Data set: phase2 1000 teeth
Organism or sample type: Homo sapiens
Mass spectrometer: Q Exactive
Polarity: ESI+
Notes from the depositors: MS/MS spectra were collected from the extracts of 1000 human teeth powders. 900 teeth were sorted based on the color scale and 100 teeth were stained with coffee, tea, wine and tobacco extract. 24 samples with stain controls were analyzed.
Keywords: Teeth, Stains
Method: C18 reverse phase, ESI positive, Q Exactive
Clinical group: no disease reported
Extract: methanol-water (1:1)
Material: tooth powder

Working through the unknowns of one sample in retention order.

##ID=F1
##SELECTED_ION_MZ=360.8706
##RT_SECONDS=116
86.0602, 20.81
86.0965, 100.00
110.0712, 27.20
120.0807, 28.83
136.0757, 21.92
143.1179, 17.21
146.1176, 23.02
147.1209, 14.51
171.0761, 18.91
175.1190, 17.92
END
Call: Small ions: 146.1176 C7H16NO2+, 143.1179 C7H15N2O+, 136.0757 C8H10NO+, 120.0807 C8H10N+, 110.0712 C5H8N3+, 86.0965 C5H12N+, 86.0602 C4H8NO+. Commonly read as 136.0757 (tyrosine immonium), 120.0807 (phenylalanine immonium), 110.0712 (histidine immonium), though other structures fit.

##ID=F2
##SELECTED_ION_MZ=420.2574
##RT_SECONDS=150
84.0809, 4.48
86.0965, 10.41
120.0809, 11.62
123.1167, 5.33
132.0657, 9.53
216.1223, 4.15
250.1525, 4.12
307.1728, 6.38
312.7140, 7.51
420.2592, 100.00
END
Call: Tentative composition C19H35N5NaO4+. Another ion of the same compound would help confirm this.
Annotated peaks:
  84.0809 C5H10N+
  86.0965 C5H12N+
  120.0809 C8H10N+
  123.1167 C9H15+
  132.0657 C5H10NO3+
  250.1525 C11H21N3NaO2+
  307.1728 C13H24N4NaO3+
  420.2592 C19H35N5NaO4+ (precursor)

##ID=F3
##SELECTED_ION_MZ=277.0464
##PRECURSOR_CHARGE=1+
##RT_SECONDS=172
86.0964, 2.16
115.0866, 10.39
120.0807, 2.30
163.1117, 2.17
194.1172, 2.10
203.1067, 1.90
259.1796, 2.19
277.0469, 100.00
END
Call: Tentative formulas, best first: C13H13N2OS2+ (52% of fragment height).

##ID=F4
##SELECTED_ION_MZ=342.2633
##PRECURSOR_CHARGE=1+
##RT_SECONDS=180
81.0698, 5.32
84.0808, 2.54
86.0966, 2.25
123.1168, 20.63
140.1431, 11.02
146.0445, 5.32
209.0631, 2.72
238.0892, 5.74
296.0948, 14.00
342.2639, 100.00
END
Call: Tentative composition C19H36NO4+.
Annotated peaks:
  81.0698 C6H9+
  84.0808 C5H10N+
  86.0966 C5H12N+
  123.1168 C9H15+
  140.1431 C9H18N+
  146.0445 C5H8NO4+
  342.2639 C19H36NO4+ (precursor)

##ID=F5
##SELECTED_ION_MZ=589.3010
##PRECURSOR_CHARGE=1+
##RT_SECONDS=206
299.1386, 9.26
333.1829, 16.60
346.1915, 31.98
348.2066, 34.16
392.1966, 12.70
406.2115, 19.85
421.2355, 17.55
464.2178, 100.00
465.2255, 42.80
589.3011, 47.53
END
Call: C33H41N4O6+; most likely C33H40N4O6 as [M+H]+. No structure assigned. Likely class: Tetrapyrroles and derivatives.
Ranked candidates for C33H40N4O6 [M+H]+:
  0.10 CC=C1C(=CC2=NC(=Cc3[nH]c(CC4NC(=O)C(CC)=C4C)c(C)c3CCC(=O)O)C(CCC(=O)O)=C2C)NC(=O)C1C (in silico)
  0.90 none of these
Annotated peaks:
  299.1386 C17H19N2O3+
  333.1829 C21H23N3O+•
  346.1915 C22H24N3O+
  348.2066 C22H26N3O+
  392.1966 C23H26N3O3+
  406.2115 C24H28N3O3+
  464.2178 C26H30N3O5+
  589.3011 C33H41N4O6+ (precursor)

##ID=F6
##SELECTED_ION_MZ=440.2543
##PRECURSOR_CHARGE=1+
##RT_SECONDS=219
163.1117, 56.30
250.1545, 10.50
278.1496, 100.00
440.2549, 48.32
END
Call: Tentative composition C25H34N3O4+.
Annotated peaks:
  163.1117 C11H15O+
  250.1545 C13H20N3O2+
  278.1496 C14H20N3O3+
  440.2549 C25H34N3O4+ (precursor)

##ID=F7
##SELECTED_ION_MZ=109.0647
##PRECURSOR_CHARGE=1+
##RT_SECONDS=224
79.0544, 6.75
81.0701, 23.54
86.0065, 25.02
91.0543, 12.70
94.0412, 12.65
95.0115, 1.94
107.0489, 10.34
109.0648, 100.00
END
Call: C7H9O+; most likely C7H8O as [M+H]+. No structure assigned.
Ranked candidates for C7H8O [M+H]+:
  0.11 O-Cresol, Cc1ccccc1O
  0.06 p-cresol, Cc1ccc(O)cc1
  0.04 Cc1cccc(O)c1
  0.79 none of these
Annotated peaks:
  79.0544 C6H7+
  81.0701 C6H9+
  91.0543 C7H7+
  94.0412 C6H6O+•
  109.0648 C7H9O+ (precursor)

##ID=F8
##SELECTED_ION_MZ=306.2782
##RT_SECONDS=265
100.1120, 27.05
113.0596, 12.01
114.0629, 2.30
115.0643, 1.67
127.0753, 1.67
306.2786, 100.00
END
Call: C20H36NO+; most likely C20H35NO as [M+H]+. No structure assigned.
Ranked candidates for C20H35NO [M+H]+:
  0.22 CCN(CC)CCOc1ccc(C(C)(C)CC(C)(C)C)cc1
  0.78 none of these
Annotated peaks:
  100.1120 C6H14N+
  306.2786 C20H36NO+ (precursor)

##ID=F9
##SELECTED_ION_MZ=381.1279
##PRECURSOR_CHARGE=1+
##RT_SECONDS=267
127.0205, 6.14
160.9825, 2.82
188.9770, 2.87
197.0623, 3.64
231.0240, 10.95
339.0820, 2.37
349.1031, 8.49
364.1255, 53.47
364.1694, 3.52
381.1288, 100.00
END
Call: Precursor loses CH4O to 349.1031. Tentative formulas, best first: C19H26O4PS+ (83% of fragment height).

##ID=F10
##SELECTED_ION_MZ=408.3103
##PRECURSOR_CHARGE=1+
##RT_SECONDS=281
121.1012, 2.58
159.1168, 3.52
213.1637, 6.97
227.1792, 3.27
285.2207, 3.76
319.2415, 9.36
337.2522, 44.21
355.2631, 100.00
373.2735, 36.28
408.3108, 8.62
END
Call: Likely 7alpha-hydroxy-3-oxo-5beta-cholan-24-oate, CC(CCC(=O)O)C1CCC2C3C(O)CC4CC(=O)CCC4(C)C3CCC12C or a close isomer (C24H38O4, [M+NH4]+). Likely class: Steroids and steroid derivatives.
Ranked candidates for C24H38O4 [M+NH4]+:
  0.28 12alpha-hydroxy-3-oxo-5beta-cholan-24-oate, CC(CCC(=O)O)C1CCC2C3CCC4CC(=O)CCC4(C)C3CC(O)C12C
  0.21 7alpha-hydroxy-3-oxo-5beta-cholan-24-oate, CC(CCC(=O)O)C1CCC2C3C(O)CC4CC(=O)CCC4(C)C3CCC12C
  0.03 CC(CCC(=O)O)C1CCC2C3CC(=O)C4CC(O)CCC4(C)C3CCC12C
  0.48 none of these
Annotated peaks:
  213.1637 C16H21+
  319.2415 C24H31+
  337.2522 C24H33O+
  355.2631 C24H35O2+
  373.2735 C24H37O3+
  408.3108 C24H42NO4+ (precursor)

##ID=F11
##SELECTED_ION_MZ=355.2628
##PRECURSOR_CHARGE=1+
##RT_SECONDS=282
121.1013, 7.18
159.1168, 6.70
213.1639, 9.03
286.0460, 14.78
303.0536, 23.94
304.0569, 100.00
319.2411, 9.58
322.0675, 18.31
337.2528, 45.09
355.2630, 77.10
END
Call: Ion formula C24H35O2+; adduct and structure open. Much of the strong signal is not assigned to this ion.

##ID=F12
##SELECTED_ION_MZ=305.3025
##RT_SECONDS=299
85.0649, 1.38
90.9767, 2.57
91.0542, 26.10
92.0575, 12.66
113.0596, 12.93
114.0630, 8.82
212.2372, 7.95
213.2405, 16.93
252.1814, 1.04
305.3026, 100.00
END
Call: Ion formula C21H38N+; adduct and structure open. The selected precursor is its M+1 isotope peak.

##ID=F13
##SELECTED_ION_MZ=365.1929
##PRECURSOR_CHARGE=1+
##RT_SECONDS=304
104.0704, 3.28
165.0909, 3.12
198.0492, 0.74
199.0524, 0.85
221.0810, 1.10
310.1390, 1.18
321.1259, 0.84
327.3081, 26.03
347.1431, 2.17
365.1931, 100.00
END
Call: Tentative composition C18H30NaO6+. Another ion of the same compound would help confirm this.

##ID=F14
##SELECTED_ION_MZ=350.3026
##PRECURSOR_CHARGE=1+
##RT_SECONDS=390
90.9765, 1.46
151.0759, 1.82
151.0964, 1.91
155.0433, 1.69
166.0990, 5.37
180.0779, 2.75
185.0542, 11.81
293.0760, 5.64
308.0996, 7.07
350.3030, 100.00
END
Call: Ion formula C20H41NNaO2+; adduct and structure open. Another ion of the same compound would help confirm this.
